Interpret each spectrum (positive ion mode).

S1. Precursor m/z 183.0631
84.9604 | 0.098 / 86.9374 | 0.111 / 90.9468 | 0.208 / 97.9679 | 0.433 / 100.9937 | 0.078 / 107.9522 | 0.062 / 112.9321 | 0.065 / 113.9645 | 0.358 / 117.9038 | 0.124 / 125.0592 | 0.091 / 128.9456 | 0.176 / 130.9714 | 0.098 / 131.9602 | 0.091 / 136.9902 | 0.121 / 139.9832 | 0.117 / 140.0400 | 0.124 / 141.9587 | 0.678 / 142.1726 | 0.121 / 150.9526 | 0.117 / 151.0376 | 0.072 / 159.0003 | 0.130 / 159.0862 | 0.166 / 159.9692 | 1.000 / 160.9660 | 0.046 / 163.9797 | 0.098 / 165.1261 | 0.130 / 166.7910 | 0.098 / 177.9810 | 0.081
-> Likely inorganic or metal-containing ion. This scan alone may not settle the call. Confidence 0.77. It comes off at 3.1 min.

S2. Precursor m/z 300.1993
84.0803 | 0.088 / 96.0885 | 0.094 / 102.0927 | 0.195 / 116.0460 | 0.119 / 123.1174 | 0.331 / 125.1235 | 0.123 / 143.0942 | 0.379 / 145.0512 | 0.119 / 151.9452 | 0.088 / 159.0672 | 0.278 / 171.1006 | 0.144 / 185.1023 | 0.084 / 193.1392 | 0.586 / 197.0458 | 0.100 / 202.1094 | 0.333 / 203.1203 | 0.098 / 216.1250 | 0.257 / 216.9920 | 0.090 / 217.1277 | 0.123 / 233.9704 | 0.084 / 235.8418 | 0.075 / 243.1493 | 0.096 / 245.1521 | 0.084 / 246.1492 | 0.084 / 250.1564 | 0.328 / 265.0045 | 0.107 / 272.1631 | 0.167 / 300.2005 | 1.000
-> Low-mass fragments fit 123.1174 C9H15+, 102.0927 C5H12NO+, 84.0803 C5H10N+. It comes off at 2.7 min.

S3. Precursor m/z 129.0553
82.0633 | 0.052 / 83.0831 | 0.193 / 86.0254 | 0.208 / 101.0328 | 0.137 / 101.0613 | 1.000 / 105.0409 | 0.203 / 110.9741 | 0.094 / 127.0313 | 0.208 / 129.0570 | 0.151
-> The ion is C6H9O3+. This scan alone may not settle the call. It comes off at 3.1 min.

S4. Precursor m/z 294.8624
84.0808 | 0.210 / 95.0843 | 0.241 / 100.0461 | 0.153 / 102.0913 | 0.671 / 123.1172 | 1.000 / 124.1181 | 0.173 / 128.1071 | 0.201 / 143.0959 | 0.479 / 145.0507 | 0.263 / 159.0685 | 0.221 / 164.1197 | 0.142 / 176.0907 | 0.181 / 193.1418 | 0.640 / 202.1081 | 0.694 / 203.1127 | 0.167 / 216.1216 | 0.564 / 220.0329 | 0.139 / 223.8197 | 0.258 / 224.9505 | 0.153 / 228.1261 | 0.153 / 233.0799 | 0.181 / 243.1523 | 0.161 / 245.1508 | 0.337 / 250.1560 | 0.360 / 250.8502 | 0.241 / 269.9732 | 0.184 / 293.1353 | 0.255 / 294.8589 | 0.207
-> Low-mass fragments fit 84.0808 C5H10N+. It comes off at 3.1 min.

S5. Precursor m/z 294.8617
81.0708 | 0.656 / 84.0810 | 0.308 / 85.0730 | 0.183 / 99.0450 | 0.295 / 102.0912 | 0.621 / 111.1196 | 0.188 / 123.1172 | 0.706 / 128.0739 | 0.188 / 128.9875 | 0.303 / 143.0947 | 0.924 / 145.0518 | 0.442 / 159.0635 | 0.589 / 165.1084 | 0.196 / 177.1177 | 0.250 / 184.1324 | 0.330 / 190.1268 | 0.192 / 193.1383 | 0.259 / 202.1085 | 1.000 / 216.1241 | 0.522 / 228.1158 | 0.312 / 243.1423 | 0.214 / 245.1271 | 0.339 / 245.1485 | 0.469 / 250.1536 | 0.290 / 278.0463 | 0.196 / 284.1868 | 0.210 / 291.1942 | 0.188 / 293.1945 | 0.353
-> Low-mass fragments fit 84.0810 C5H10N+, 81.0708 C6H9+. It comes off at 3.0 min.

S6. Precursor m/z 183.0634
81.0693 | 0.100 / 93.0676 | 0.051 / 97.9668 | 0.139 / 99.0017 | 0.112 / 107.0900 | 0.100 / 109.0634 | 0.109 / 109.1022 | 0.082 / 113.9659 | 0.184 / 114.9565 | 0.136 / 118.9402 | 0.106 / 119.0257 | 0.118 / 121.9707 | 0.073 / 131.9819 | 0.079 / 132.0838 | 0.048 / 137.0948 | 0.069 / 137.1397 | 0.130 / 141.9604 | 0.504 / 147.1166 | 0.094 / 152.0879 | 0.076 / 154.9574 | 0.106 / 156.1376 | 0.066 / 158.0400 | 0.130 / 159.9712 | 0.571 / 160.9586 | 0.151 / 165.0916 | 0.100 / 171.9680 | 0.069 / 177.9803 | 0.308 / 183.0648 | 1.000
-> Likely inorganic or metal-containing ion. This scan alone may not settle the call. Confidence 0.77. It comes off at 3.1 min.

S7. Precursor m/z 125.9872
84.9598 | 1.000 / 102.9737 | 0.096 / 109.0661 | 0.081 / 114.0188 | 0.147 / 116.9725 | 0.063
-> Likely inorganic or metal-containing ion. This scan alone may not settle the call. Confidence 0.65. It comes off at 2.7 min.

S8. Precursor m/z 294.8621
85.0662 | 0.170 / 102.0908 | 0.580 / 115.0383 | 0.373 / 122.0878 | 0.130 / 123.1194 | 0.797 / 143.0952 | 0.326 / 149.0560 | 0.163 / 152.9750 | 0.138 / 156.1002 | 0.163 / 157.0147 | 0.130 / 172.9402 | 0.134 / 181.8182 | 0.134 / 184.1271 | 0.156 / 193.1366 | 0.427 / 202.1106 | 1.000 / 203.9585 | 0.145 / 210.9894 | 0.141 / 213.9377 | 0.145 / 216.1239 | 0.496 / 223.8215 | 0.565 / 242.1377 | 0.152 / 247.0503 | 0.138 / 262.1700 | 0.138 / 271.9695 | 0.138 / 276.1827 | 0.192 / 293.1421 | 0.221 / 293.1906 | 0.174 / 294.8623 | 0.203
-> Ion formula probably C5H2BrClNaO6+. Some main peaks are unassigned, so the spectrum may be mixed. It comes off at 3.1 min.

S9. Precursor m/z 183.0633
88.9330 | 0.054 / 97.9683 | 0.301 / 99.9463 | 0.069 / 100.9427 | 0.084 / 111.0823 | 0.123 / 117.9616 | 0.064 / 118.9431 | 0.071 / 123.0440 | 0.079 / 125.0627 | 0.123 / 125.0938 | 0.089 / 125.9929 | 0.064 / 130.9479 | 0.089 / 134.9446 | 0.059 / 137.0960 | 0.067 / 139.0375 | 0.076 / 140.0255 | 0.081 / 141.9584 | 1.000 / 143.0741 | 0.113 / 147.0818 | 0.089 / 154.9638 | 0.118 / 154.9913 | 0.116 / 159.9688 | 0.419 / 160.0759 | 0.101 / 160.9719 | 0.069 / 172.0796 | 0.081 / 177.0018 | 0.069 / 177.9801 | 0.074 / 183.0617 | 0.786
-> Likely inorganic or metal-containing ion. This scan alone may not settle the call. Confidence 0.60. It comes off at 3.1 min.

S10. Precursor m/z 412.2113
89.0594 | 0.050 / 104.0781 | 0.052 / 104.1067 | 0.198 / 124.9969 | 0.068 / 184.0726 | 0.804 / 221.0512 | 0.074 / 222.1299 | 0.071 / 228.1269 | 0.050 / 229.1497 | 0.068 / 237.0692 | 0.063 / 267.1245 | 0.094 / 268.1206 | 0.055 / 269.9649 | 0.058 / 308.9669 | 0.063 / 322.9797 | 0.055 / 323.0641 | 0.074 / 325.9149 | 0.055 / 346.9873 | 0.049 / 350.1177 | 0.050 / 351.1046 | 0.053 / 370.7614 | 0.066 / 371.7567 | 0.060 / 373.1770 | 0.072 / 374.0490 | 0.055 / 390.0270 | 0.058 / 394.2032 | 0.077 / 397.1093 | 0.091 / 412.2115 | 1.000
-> Ion formula probably C17H35NO8P+. Confidence 0.58. It comes off at 3.0 min.
Peak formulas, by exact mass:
- 89.0594 = C4H9O2+
- 104.1067 = C5H14NO+
- 184.0726 = C9H12O4+•
- 222.1299 = C16H16N+
- 267.1245 = C14H19O5+
- 412.2115 = C17H35NO8P+ precursor

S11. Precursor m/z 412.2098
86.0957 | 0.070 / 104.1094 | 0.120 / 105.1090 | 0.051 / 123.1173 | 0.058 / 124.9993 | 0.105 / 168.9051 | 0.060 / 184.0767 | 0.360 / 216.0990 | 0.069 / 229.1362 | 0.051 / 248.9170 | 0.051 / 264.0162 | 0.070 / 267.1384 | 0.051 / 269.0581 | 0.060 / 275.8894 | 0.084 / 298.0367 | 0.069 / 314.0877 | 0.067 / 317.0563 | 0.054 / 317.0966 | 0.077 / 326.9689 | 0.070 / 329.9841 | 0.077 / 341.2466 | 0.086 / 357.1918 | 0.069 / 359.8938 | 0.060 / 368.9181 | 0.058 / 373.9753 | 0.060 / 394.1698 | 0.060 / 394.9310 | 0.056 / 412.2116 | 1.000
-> Ion formula probably C17H35NO8P+. It comes off at 3.0 min.

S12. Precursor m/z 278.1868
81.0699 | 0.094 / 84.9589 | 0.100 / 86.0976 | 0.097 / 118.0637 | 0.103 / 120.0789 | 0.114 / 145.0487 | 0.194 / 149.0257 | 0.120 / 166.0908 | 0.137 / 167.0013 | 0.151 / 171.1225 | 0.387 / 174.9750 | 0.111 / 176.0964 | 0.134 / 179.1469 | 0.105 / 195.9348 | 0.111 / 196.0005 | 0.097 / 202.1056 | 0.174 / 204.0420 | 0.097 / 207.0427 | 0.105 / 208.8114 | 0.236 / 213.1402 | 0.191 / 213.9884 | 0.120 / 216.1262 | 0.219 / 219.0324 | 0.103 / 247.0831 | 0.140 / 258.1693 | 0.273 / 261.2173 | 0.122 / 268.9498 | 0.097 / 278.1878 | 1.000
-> Low-mass fragments fit 86.0976 C5H12N+, 81.0699 C6H9+. It comes off at 3.0 min.

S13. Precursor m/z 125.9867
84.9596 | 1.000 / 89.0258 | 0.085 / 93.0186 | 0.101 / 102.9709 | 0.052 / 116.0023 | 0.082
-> Likely calcium adduct ion: CaC3H4NO2+. Confidence 0.61. It comes off at 2.9 min.

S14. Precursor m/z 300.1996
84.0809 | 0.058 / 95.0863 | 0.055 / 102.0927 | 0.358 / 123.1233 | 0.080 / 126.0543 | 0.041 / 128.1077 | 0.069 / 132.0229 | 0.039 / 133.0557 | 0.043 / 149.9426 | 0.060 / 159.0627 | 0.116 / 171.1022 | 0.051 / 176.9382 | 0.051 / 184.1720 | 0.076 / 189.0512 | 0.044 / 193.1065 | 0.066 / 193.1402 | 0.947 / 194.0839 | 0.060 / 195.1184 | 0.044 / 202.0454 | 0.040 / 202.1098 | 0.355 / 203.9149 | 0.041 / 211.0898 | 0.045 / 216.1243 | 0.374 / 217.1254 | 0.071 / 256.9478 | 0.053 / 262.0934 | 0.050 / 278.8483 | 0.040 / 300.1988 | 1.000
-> Low-mass fragments fit 128.1077 C7H14NO+, 102.0927 C5H12NO+, 95.0863 C7H11+, 84.0809 C5H10N+. It comes off at 2.9 min.

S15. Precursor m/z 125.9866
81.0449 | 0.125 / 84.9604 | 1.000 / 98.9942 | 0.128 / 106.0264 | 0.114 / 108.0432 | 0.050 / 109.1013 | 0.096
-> Likely inorganic or metal-containing ion. This scan alone may not settle the call. Confidence 0.60. It comes off at 2.8 min.

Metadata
Species: Homo sapiens
Acquired on: maXis 4G
Preparation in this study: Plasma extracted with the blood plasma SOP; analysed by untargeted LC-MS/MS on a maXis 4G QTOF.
Clinical group: healthy
Material: blood plasma
Project: Nobel twin study blood plasma
Tags: blood, serum, twins, NAFLD, Cirrhosis
Accession: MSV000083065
